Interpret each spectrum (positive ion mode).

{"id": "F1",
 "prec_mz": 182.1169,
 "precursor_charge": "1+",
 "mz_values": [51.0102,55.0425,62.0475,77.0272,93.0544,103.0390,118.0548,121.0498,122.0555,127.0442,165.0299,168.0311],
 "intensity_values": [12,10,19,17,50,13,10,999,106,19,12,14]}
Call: Tentative composition C10H16NO2+. A better scan would help confirm this. Some main peaks are unassigned, so the spectrum may be mixed. It comes off at 0.6 min.

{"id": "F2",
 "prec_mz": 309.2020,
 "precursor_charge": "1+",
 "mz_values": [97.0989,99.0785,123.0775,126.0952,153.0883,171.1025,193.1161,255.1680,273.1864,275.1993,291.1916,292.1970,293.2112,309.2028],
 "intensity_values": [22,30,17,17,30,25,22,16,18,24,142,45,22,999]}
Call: Tentative composition C18H29O4+. This ion alone may not settle the call. It comes off at 1.9 min.

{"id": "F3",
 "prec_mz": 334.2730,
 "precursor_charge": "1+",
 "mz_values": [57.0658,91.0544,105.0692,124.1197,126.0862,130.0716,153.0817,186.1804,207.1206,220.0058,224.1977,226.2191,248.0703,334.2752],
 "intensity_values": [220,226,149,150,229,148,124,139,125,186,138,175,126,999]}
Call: Tentative composition C21H36NO2+. Some main peaks are unassigned, so the spectrum may be mixed. It comes off at 2.1 min.

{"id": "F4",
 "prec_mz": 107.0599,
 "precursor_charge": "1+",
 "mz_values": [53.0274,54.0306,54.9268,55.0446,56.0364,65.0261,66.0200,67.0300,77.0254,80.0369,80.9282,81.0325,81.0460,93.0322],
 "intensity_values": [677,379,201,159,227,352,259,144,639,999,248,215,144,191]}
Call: Ion C6H7N2+, likely [M+H]+ of C6H6N2; structure open. It comes off at 0.5 min.
Annotated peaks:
81.0460 = C4H5N2+ loss of C2H2
67.0300 = C3H3N2+ loss of C3H4

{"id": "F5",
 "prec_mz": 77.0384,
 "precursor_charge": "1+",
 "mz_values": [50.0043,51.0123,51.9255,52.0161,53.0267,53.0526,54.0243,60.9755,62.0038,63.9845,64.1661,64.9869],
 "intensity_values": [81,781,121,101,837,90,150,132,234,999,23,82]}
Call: Composition C6H5+; not identified further. May be an in-source fragment. Some main peaks are unassigned, so the spectrum may be mixed. It comes off at 0.4 min.

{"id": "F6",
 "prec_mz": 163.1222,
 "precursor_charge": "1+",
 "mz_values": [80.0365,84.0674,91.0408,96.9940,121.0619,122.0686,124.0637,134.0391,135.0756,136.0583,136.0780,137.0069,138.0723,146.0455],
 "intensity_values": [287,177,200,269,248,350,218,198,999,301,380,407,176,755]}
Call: Unknown. It comes off at 0.7 min.

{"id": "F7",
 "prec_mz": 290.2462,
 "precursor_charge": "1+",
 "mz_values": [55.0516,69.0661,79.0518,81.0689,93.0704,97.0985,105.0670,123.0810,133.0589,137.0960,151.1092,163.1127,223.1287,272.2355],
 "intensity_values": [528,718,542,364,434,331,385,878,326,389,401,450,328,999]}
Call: Tentative composition C19H32NO+. Some main peaks are unassigned, so the spectrum may be mixed. It comes off at 1.9 min.

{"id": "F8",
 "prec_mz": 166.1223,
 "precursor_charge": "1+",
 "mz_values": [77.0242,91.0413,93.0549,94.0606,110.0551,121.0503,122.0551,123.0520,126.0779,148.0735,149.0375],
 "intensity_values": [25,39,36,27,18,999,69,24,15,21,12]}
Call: Tentative composition C10H16NO+. Some main peaks are unassigned, so the spectrum may be mixed. It comes off at 0.4 min.

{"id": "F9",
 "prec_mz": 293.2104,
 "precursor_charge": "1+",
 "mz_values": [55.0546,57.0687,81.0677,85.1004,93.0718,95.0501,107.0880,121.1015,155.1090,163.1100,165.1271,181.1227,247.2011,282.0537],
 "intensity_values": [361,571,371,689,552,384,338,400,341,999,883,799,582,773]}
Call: Composition C18H29O3+; not identified further. It comes off at 2.1 min.

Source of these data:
Organism or sample type: Antarctic bacteria
MS platform: Agilent QTOF
Dataset: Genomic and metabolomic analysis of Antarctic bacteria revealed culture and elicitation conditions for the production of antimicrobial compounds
